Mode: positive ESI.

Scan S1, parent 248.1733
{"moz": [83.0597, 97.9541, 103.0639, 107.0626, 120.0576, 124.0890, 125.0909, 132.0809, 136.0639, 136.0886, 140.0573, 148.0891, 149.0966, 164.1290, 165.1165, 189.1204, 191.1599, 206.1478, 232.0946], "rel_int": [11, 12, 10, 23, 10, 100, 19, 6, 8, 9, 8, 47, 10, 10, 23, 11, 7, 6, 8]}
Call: Tentative formulas, best first: C14H22N3O+ (score 0.16, explains 59%). It comes off at 580 s.

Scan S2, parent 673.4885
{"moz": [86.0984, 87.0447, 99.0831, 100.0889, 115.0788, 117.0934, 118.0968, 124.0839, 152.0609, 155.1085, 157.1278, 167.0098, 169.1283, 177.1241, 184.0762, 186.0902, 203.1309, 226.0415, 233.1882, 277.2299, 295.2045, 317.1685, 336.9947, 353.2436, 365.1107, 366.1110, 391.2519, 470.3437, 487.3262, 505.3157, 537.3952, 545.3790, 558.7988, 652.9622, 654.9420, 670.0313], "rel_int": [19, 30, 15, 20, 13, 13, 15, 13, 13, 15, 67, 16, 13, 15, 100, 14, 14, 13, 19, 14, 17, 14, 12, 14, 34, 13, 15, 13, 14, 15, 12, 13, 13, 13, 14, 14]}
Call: Fragments with one fitting formula: 118.0968 C4H12N3O+, 87.0447 C4H7O2+. It comes off at 583 s.

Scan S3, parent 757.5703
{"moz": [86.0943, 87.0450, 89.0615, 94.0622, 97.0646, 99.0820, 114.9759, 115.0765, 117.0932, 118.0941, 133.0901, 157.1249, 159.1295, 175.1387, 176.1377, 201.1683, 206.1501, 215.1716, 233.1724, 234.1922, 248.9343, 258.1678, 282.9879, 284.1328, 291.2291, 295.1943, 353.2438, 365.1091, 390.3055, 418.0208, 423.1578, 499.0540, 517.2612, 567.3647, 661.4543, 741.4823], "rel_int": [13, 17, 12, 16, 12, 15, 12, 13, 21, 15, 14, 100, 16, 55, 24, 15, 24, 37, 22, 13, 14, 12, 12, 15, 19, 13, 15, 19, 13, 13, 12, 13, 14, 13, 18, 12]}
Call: Fragments with one fitting formula: 99.0820 C6H11O+, 87.0450 C4H7O2+. It comes off at 606 s.

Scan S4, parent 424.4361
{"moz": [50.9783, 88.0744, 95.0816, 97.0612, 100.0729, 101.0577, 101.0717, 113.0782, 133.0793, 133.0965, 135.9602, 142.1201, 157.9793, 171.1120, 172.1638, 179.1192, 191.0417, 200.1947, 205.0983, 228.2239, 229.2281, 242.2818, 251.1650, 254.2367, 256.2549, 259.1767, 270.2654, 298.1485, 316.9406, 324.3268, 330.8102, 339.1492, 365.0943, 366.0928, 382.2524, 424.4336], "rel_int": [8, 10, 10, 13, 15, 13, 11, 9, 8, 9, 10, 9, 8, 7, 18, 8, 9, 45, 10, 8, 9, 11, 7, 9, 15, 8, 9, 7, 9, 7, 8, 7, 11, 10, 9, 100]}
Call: Fragments with one fitting formula: 101.0717 C4H9N2O+, 88.0744 C4H10NO+. It comes off at 642 s.

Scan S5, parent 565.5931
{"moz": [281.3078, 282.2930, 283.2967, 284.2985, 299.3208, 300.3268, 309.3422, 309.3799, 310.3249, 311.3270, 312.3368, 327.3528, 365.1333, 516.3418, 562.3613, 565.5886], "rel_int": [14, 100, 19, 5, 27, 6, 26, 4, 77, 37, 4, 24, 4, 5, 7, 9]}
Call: Tentative formulas, best first: C38H77O2+ (score 0.67, explains 45%). If right, neutral C38H76O2, [M+H]+. It comes off at 726 s.

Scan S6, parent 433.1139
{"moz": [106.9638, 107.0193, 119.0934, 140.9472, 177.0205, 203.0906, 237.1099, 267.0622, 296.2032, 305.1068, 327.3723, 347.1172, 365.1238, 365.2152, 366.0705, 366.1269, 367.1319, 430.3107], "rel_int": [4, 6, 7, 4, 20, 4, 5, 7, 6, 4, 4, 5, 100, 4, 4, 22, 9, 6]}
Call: No confident match or formula. It comes off at 818 s.

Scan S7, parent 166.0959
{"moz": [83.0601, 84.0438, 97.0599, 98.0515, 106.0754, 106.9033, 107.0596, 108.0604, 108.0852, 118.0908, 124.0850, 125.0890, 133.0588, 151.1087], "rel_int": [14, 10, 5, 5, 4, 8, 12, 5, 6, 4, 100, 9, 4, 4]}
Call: C8H12N3O+; most likely C8H11N3O as [M+H]+. No structure assigned. This scan alone may not settle the call. It comes off at 841 s.
Assigned peaks: 83.0601 C4H7N2+ (loss of C4H5NO) | 84.0438 C4H6NO+ (loss of C4H6N2) | 107.0596 C6H7N2+ (loss of C2H5NO) | 124.0850 C6H10N3+ (loss of C2H2O)
Structure candidates for C8H11N3O [M+H]+, most likely first: N-(4,6-dimethylpyrimidin-2-yl)acetamide, CC(=O)Nc1nc(C)cc(C)n1: 0.15 | something else: 0.85

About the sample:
Organism: Homo sapiens
Acquired on: maXis
Material: breast milk
Method: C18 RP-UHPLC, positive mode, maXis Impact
Extract: 50% methanol
Dataset: Breast Milk metabolomics - Solvent Screen - take 2
MassIVE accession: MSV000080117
